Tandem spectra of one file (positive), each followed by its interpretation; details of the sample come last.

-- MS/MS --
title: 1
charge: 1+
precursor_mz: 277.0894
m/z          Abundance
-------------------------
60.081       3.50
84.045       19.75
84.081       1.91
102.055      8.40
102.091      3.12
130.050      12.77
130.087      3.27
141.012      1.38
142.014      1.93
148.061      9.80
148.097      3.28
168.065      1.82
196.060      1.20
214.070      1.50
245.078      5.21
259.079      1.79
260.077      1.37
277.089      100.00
Ion formula C9H18NaO8+; adduct and structure open. Another ion of the same compound would help confirm this. RT = 62 s

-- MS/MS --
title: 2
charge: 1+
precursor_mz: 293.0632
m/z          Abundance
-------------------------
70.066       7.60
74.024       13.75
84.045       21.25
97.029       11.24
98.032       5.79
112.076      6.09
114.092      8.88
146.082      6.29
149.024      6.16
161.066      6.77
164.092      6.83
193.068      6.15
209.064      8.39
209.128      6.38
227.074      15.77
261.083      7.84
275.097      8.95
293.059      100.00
By mass alone: 164.092 C6H14NO4+, 146.082 C6H12NO3+, 114.092 C6H12NO+, 112.076 C6H10NO+, 97.029 C5H5O2+, 84.045 C4H6NO+, 70.066 C4H8N+. No formula scored well. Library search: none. RT = 56 s

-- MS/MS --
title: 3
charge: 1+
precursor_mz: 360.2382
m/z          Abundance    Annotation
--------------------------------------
60.067       5.17
74.097       5.54         C4H12N+
81.070       11.44        C6H9+
84.081       6.65         C5H10N+
94.069       5.22
106.086      12.03        C4H12NO2+
123.117      29.49        C9H15+
146.118      100.00       C7H16NO2+
245.024      4.87
318.830      4.98
360.237      20.01        C18H34NO6+ precursor
C18H34NO6+; most likely C18H33NO6 as [M+H]+. No structure assigned. Confidence 0.89. RT = 211 s.
Candidates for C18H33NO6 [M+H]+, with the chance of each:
- COC(=O)CCC(=O)OC1CC(C)(C)N(OCC(C)(C)O)C(C)(C)C1 (4%)
- CC(C)(O)CON1C(C)(C)CC(OC(=O)CCCC(=O)O)CC1(C)C (3%)
- CC1(C)CC(O)CC(C)(C)N1CCOCCOC(=O)CCCC(=O)O (in silico) (3%)
- none of these (90%)

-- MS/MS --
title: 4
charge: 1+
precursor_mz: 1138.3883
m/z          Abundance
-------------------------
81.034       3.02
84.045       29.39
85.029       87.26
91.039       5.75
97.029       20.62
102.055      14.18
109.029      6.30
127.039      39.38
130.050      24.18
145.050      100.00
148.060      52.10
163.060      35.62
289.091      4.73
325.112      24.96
By mass alone: 130.050 C5H8NO3+, 127.039 C6H7O3+, 109.029 C6H5O2+, 102.055 C4H8NO2+, 97.029 C5H5O2+, 91.039 C3H7O3+, 85.029 C4H5O2+, 84.045 C4H6NO+. No formula scored well. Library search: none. RT = 58 s

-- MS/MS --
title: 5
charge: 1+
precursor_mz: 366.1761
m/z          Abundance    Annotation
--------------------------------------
69.034       8.37         C4H5O+
84.045       8.74         C4H6NO+
85.029       30.54        C4H5O2+
97.029       9.68         C5H5O2+
114.092      9.16         C6H12NO+
127.039      8.47         C6H7O3+
128.107      81.40        C7H14NO+
130.050      11.21        C5H8NO3+
132.065      15.84        C5H10NO3+
140.107      18.27        C8H14NO+
158.118      100.00       C8H16NO2+
186.113      10.13        C9H16NO3+
204.123      94.14        C9H18NO4+
220.063      9.50
224.252      5.24
C15H28NO9+; most likely C15H27NO9 as [M+H]+. No structure assigned. Confidence 0.73. RT = 74 s.
Candidates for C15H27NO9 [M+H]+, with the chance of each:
- COC(=O)C(CC(C)C)NC(=O)COC1OC(C(O)CO)C(O)C1O (8%)
- CC(C)(C)C(CC(=O)O)C(N)C(=O)OC1OC(CO)C(O)C(O)C1O (5%)
- none of these (87%)

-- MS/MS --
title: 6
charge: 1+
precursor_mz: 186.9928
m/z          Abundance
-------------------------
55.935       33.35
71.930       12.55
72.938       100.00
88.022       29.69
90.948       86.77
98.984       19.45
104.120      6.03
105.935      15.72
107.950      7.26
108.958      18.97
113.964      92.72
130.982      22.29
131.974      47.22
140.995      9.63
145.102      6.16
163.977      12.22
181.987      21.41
Reads as inorganic or metal-containing ion. Confidence 0.80. RT = 122 s

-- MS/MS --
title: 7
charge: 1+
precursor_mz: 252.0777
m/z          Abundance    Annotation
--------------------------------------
136.062      11.81
149.014      62.16        C5H6N2NaS+
165.009      100.00       C5H6N2NaOS+ (C4H9NO lost)
170.074      3.31
178.041      86.28        C6H9N3NaS+ (C3H6O2 lost)
192.057      28.30        C7H11N3NaS+ (C2H4O2 lost)
193.004      8.30         C6H6N2NaO2S+ (C3H9N lost)
193.065      8.69
193.133      3.14
208.054      5.36
208.088      29.98        C8H15N3NaS+ (CO2 lost)
252.078      33.57        C9H15N3NaO2S+ precursor
[M+Na]+ of C9H15N3O2S; best candidate, uncertain: Ergothioneine, C[N+](C)(C)C(Cc1cnc([S-])[nH]1)C(=O)O. Class: Carboxylic acids and derivatives. Confidence 0.51. RT = 57 s.
Candidates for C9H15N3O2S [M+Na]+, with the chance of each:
- Ergothioneine, C[N+](C)(C)C(Cc1cnc([S-])[nH]1)C(=O)O (51%)
- none of these (49%)

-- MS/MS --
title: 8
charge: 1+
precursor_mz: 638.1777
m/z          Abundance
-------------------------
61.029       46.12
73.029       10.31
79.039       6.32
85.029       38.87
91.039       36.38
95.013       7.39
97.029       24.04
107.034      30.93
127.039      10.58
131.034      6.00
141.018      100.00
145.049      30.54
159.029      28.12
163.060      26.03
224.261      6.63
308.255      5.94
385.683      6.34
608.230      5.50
By mass alone: 163.060 C6H11O5+, 131.034 C5H7O4+, 127.039 C6H7O3+, 107.034 C3H7O4+, 95.013 C5H3O2+, 91.039 C3H7O3+, 85.029 C4H5O2+, 79.039 C2H7O3+, 73.029 C3H5O2+, 61.029 C2H5O2+. No formula scored well. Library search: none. RT = 72 s

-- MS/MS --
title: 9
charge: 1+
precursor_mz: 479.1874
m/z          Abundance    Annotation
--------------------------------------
84.045       7.36         C4H6NO+
96.045       5.33         C5H6NO+
126.055      26.44        C6H8NO2+
138.055      100.00       C7H8NO2+
144.065      30.66        C6H10NO3+
168.066      37.43        C8H10NO3+
186.076      27.78        C8H12NO4+
204.086      21.42
220.065      13.98
303.335      4.66
338.958      4.07
382.061      4.63
[M+H-H2O]+ of C19H32N2O13; probably (NAG)(NAM)-None, CC(=O)NC1C(OC2C(CO)OC(O)C(NC(C)=O)C2OC(C)C(=O)O)OC(CO)C(O)C1O or a near isomer. Confidence 0.81. RT = 92 s.
Candidates, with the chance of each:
- (NAG)(NAM)-None, CC(=O)NC1C(OC2C(CO)OC(O)C(NC(C)=O)C2OC(C)C(=O)O)OC(CO)C(O)C1O as [M+H-H2O]+ (48%)
- (NAG)(anNAM)-None, CC(=O)NC1C(OC2C3COC(O3)C(NC(C)=O)C2OC(C)C(=O)O)OC(CO)C(O)C1O as [M+H]+ (7%)
- beta-MurNAc-(1->4)-GlcpNAc, CC(=O)NC1C(O)OC(CO)C(OC2OC(CO)C(O)C(OC(C)C(=O)O)C2NC(C)=O)C1O as [M+H-H2O]+ (7%)
- CC(=O)NC1C(OC(=O)C(C)OC2C(O)C(CO)OC(O)C2NC(C)=O)OC(CO)C(O)C1O as [M+H-H2O]+ (3%)
- none of these (35%)

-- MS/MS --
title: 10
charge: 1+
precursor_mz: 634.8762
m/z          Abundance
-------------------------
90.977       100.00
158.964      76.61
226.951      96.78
Reads as inorganic or metal-containing ion. Confidence 0.80. RT = 52 s

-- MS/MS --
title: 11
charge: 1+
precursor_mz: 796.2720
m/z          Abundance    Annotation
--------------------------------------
84.045       23.35        C4H6NO+
85.029       53.27        C4H5O2+
97.029       24.71        C5H5O2+
102.055      16.65        C4H8NO2+
126.055      30.74        C6H8NO2+
127.039      17.03        C6H7O3+
130.050      35.11        C5H8NO3+
144.065      7.31         C6H10NO3+
145.049      15.33        C6H9O4+
148.060      100.00       C5H10NO4+
172.061      6.69         C7H10NO4+
190.071      47.95        C7H12NO5+
208.060      7.09         C10H10NO4+
226.071      30.81        C10H12NO5+
246.098      9.31         C10H16NO6+
274.092      34.23
292.103      38.35        C11H18NO8+
310.113      12.07        C11H20NO9+
Tentative composition C29H50NO24+. Confidence 0.66. RT = 60 s

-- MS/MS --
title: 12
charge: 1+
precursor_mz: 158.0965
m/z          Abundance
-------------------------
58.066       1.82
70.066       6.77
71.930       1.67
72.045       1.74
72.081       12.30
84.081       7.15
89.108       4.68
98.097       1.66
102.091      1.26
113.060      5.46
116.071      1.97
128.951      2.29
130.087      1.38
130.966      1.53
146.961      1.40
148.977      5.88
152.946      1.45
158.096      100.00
Tentative composition C11H12N+. RT = 66 s

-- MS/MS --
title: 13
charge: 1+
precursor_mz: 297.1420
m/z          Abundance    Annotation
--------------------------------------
73.047       22.58
91.058       20.92
103.954      6.18
152.032      100.00       C5H7NNaO3+
168.100      47.85        C7H15NNaO2+
170.042      29.20        C5H9NNaO4+
224.248      7.98
225.043      11.03
252.121      14.60        C11H19NNaO4+ (CH3NO lost)
261.122      12.38
265.019      8.93
266.999      21.98
279.132      29.88        C12H20N2NaO4+ (H2O lost)
281.052      12.01
283.030      71.34
297.142      56.05        C12H22N2NaO5+ precursor
C12H22N2NaO5+; most likely C12H22N2O5 as [M+Na]+. No structure assigned. Confidence 0.77. RT = 239 s

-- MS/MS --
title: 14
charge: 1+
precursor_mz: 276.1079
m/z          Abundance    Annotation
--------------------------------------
60.045       5.74         C2H6NO+
60.081       14.16        C3H10N+
84.045       9.42         C4H6NO+
86.097       8.49         C5H12N+
96.045       6.35         C5H6NO+
98.060       8.78         C5H8NO+
109.029      4.96         C6H5O2+
109.988      3.71
126.055      25.68        C6H8NO2+
132.102      4.64         C6H14NO2+
138.055      100.00       C7H8NO2+
141.012      12.41
144.065      22.72        C6H10NO3+
168.065      9.29
185.002      5.72
222.830      5.24
233.960      3.79
244.075      18.08
[M+H-H2O]+ of C11H19NO8, probably N-Acetylmuramic Acid, CC(=O)NC1C(O)OC(CO)C(O)C1OC(C)C(=O)O. Confidence 0.73. RT = 87 s.
Candidates, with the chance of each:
- N-Acetylmuramic Acid, CC(=O)NC1C(O)OC(CO)C(O)C1OC(C)C(=O)O as [M+H-H2O]+ (73%)
- CC(O)=NC1C2OCC(O2)C(O)C1OC(C)C(=O)O as [M+H]+ (13%)
- none of these (14%)

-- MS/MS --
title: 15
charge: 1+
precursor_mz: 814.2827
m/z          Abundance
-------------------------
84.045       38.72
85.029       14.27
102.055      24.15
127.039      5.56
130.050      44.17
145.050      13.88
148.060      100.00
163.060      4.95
By mass alone: 145.050 C6H9O4+, 130.050 C5H8NO3+, 127.039 C6H7O3+, 102.055 C4H8NO2+, 85.029 C4H5O2+, 84.045 C4H6NO+. No formula scored well. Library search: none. RT = 57 s

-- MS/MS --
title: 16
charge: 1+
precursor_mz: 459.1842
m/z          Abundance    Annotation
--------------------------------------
60.081       27.05        C3H10N+
127.033      65.72        C5H7N2S+
184.091      4.10         C8H14N3S+
186.106      82.62        C8H16N3S+
230.096      100.00       C9H16N3O2S+
Tentative composition C18H31N6O4S2+. Confidence 0.57. RT = 58 s

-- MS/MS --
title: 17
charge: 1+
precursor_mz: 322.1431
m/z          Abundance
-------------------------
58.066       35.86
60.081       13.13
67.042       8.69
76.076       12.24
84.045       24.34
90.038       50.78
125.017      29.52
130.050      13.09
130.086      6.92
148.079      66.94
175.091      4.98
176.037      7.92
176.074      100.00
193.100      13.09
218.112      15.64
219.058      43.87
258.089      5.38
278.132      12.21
Neutral losses: C5H7NO3 to 193.100. By mass alone: 130.086 C6H12NO2+, 130.050 C5H8NO3+, 84.045 C4H6NO+, 76.076 C3H10NO+, 60.081 C3H10N+. Formula candidates: C12H24N3O5S+, score 0.31. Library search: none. RT = 73 s

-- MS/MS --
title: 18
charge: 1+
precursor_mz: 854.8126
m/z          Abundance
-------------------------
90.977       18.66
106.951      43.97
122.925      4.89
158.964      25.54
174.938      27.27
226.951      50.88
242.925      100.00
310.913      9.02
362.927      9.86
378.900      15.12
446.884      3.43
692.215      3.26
Probably not a sample metabolite as such: salt cluster ion, C12H12O24Na12K+. Confidence 0.93. RT = 53 s

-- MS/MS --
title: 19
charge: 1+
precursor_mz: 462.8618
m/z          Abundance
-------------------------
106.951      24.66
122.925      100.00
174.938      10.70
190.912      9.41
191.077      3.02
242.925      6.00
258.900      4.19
Reads as inorganic or metal-containing ion. Confidence 0.80. RT = 53 s

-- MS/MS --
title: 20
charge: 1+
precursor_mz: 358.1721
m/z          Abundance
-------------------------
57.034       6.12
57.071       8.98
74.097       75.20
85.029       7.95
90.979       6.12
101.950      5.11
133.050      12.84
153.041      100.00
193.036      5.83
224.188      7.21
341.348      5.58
By mass alone: 133.050 C5H9O4+, 85.029 C4H5O2+, 74.097 C4H12N+, 57.034 C3H5O+. No formula scored well. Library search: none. RT = 78 s

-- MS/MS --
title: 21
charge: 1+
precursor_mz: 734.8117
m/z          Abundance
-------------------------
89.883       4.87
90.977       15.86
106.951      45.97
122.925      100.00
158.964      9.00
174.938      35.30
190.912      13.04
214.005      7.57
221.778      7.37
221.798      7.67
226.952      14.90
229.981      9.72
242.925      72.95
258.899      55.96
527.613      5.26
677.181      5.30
Probably not a sample metabolite as such: salt cluster ion, C10O10F15Na4K2+. Confidence 0.88. RT = 54 s

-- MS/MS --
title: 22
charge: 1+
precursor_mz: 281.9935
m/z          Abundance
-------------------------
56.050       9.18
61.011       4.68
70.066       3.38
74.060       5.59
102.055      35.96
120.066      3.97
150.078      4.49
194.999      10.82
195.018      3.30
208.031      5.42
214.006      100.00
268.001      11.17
By mass alone: 74.060 C3H8NO+. No formula scored well. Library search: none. RT = 55 s

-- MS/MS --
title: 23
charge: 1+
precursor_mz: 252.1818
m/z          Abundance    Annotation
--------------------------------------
72.081       12.87        C4H10N+
104.107      20.78        C5H14NO+
114.103      13.27        C5H12N3+
136.062      5.98         C5H6N5+
139.086      7.89         C7H11N2O+
139.162      3.58
151.087      16.80        C8H11N2O+
186.953      3.26
193.133      100.00       C11H17N2O+ (CH5N3 lost)
223.085      4.34
235.155      18.57        C12H19N4O+ (NH3 lost)
252.182      48.32        C12H22N5O+ precursor
C12H22N5O+; most likely C12H21N5O as [M+H]+. No structure assigned. Confidence 0.72. RT = 86 s.
Candidates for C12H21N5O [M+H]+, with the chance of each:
- Arglecin, CC(C)Cc1ncc(CCCNC(=N)N)[nH]c1=O (16%)
- CC(C)C1C(=O)C(CCCNC(=N)N)=NC=C1N (4%)
- none of these (80%)

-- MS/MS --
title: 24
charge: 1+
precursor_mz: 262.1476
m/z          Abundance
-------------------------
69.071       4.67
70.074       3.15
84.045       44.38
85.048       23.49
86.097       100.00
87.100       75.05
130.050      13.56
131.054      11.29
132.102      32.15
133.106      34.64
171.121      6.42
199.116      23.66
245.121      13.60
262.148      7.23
C11H21N2O5+; most likely C11H20N2O5 as [M+H]+. No structure assigned. What was isolated is the M+1 isotope of that ion. Confidence 0.79. RT = 130 s

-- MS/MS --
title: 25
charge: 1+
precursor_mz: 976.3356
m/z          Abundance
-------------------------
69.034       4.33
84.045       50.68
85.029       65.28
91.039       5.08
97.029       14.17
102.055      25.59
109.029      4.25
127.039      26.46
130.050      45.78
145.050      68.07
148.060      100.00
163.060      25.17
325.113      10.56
By mass alone: 130.050 C5H8NO3+, 127.039 C6H7O3+, 102.055 C4H8NO2+, 97.029 C5H5O2+, 91.039 C3H7O3+, 85.029 C4H5O2+, 84.045 C4H6NO+. No formula scored well. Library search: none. RT = 57 s

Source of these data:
Organism or sample type: Phormidium molle SAG 26.99
Acquired on: Q Exactive HF
Study design: A panel of cyanobacterial strains was grown and sampled as culture supernatant (solid-phase extracted) and as cell pellet extract for non-targeted LC-MS/MS metabolomics. The study supports a native metabolomics screen for chymotrypsin-binding protease inhibitors. Blanks, a medium control and a QC are included.
Material: cell pellet
Extract: methanol-water (4:1)
Method: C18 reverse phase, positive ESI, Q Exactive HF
Study: Native metabolomics cyanobacteria protease screen
Repository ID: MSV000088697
